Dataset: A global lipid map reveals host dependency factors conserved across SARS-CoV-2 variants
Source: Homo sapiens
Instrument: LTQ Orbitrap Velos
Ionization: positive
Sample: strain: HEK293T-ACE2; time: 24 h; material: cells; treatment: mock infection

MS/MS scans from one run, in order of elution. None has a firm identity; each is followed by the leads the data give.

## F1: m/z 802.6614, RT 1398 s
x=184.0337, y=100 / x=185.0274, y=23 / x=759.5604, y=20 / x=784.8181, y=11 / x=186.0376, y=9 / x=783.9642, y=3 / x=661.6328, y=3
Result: Ion formula probably C46H91NO7P+. What was isolated is the M+2 isotope of that ion.

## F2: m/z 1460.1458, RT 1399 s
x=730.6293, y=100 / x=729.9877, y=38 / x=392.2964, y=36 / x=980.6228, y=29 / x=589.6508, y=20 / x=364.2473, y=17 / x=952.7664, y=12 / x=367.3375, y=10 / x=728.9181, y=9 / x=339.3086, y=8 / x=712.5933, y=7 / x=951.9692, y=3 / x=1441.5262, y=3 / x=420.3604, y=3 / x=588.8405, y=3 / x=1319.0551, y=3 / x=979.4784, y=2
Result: Ion formula probably C82H161N2O14P2+. This ion alone may not settle the call. Much of the strong signal is not assigned to this ion.

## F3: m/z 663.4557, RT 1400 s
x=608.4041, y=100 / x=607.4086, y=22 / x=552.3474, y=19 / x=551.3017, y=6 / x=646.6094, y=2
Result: [M+H]+ of C42H63O4P, probably Tris(2,4-di-tert-butylphenyl)phosphate, CC(C)(C)c1ccc(OP(=O)(Oc2ccc(C(C)(C)C)cc2C(C)(C)C)Oc2ccc(C(C)(C)C)cc2C(C)(C)C)c(C(C)(C)C)c1. This scan alone may not settle the call. Estimated probability 0.78.
Possible structures for C42H63O4P [M+H]+ (probability): Tris(2,4-di-tert-butylphenyl)phosphate, CC(C)(C)c1ccc(OP(=O)(Oc2ccc(C(C)(C)C)cc2C(C)(C)C)Oc2ccc(C(C)(C)C)cc2C(C)(C)C)c(C(C)(C)C)c1, p=78%; none of these, p=22%
Peak assignments: m/z 608.4041 C38H57O4P+•

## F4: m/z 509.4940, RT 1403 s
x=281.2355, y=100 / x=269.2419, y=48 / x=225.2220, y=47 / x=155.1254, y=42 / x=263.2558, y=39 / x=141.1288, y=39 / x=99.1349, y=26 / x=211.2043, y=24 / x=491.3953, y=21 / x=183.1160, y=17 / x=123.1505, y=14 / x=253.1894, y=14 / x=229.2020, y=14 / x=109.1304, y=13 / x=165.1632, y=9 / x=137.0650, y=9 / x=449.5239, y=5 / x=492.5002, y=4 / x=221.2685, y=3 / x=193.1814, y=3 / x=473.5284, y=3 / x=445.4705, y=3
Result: Ion formula probably C33H65O3+. Much of the strong signal is not assigned to this ion.

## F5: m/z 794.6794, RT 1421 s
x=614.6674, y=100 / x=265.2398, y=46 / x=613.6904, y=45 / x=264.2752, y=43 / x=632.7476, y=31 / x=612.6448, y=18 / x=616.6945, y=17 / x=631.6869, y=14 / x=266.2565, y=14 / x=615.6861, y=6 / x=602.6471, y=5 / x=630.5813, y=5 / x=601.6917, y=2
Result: Ion formula probably C48H90NO7+. What was isolated is the M+2 isotope of that ion.

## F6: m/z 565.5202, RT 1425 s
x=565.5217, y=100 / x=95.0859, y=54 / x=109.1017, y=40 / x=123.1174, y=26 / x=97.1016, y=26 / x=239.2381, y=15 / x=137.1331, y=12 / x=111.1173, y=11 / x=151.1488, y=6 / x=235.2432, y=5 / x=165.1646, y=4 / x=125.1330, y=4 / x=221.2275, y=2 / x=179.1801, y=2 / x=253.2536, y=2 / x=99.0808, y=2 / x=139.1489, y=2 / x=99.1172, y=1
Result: Ion formula probably C36H69O4+.
Peak assignments: m/z 565.5217 C36H69O4+ precursor; m/z 253.2536 C17H33O+; m/z 239.2381 C16H31O+; m/z 235.2432 C17H31+; m/z 221.2275 C16H29+; m/z 179.1801 C13H23+; m/z 165.1646 C12H21+; m/z 151.1488 C11H19+; m/z 137.1331 C10H17+; m/z 125.1330 C9H17+; m/z 123.1174 C9H15+; m/z 111.1173 C8H15+; m/z 109.1017 C8H13+; m/z 97.1016 C7H13+; m/z 95.0859 C7H11+

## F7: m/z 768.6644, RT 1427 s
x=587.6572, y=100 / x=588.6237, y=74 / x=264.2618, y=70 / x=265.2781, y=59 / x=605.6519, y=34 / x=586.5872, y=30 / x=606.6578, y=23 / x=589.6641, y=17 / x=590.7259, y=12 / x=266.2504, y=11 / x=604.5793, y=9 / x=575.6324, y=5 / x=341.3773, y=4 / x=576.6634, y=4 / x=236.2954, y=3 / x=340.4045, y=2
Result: Ion formula probably C46H88NO7+. What was isolated is the M+2 isotope of that ion.

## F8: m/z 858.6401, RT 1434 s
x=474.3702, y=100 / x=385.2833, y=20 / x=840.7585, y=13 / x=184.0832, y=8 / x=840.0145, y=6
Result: Tentatively the lipid PE 46:6 (C51H90NO8P, [M+H-H2O]+). This scan alone may not settle the call. Estimated probability 0.67.
Peak assignments: m/z 474.3702 C26H53NO4P+

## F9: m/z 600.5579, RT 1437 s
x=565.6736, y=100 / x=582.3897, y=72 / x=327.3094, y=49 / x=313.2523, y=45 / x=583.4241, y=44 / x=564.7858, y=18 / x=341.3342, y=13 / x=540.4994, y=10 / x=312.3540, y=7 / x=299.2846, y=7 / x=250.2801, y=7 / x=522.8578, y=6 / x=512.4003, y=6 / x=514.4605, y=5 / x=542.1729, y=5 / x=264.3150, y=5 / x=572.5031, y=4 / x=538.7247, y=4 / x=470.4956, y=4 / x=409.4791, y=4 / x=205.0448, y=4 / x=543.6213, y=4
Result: Ion formula probably C36H74NO5+. Much of the strong signal is not assigned to this ion.

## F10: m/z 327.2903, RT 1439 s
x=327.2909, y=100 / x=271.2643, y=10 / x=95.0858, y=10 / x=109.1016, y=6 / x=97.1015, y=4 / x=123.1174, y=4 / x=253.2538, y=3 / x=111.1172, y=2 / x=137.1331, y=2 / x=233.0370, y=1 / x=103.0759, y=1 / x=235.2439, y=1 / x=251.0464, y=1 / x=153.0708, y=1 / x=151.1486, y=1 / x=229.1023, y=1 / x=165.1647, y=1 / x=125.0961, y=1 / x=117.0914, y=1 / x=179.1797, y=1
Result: Likely the lipid MG 17:0 (C20H40O4, [M+H-H2O]+). Estimated probability 0.76.
Peak assignments: m/z 327.2909 C20H39O3+ precursor; m/z 271.2643 C17H35O2+; m/z 253.2538 C17H33O+; m/z 235.2439 C17H31+; m/z 179.1797 C13H23+; m/z 165.1647 C12H21+; m/z 151.1486 C11H19+; m/z 137.1331 C10H17+; m/z 125.0961 C8H13O+; m/z 123.1174 C9H15+; m/z 117.0914 C6H13O2+; m/z 111.1172 C8H15+; m/z 109.1016 C8H13+; m/z 103.0759 C5H11O2+; m/z 97.1015 C7H13+; m/z 95.0858 C7H11+

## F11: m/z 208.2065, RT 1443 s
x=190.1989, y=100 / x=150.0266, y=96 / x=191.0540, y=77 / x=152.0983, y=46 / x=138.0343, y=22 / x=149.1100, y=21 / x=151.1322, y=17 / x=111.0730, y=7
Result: Ion formula probably C14H26N+. Much of the strong signal is not assigned to this ion.

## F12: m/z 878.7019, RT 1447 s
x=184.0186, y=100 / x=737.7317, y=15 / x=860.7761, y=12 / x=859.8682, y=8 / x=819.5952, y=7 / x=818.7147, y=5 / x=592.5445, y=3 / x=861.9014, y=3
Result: Ion formula probably C52H97NO7P+. This scan alone may not settle the call. Much of the strong signal is not assigned to this ion.

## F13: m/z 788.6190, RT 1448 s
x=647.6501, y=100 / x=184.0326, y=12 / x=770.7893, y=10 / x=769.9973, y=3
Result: Ion C44H87NO8P+, likely [M+H]+ of C44H86NO8P; structure open. Class: Glycerophospholipids. Estimated probability 0.81.

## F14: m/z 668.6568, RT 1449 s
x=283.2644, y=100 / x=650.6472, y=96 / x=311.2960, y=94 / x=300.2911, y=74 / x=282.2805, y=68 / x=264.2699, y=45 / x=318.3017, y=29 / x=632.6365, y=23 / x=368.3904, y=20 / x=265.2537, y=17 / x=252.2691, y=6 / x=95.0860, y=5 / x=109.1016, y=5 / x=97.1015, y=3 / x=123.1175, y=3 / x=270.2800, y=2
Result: Likely the lipid Cer 42:0;O3 (C42H85NO4, [M+H]+). Estimated probability 0.75.
Peak assignments: m/z 650.6472 C42H84NO3+; m/z 632.6365 C42H82NO2+; m/z 368.3904 C24H50NO+; m/z 318.3017 C18H40NO3+; m/z 311.2960 C20H39O2+; m/z 300.2911 C18H38NO2+; m/z 283.2644 C18H35O2+; m/z 282.2805 C18H36NO+; m/z 265.2537 C18H33O+; m/z 264.2699 C18H34N+; m/z 252.2691 C17H34N+; m/z 109.1016 C8H13+; m/z 95.0860 C7H11+

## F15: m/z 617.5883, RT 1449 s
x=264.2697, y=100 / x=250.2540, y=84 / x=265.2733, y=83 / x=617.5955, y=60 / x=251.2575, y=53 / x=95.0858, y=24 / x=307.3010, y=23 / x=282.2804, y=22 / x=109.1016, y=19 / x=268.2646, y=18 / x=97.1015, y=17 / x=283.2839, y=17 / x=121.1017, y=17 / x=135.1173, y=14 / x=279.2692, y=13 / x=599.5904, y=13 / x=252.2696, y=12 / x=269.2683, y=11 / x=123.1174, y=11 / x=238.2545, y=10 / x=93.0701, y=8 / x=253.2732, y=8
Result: Low-mass fragments fit 135.1173 C10H15+, 123.1174 C9H15+, 121.1017 C9H13+, 109.1016 C8H13+, 97.1015 C7H13+, 95.0858 C7H11+, 93.0701 C7H9+. No confident formula. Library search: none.
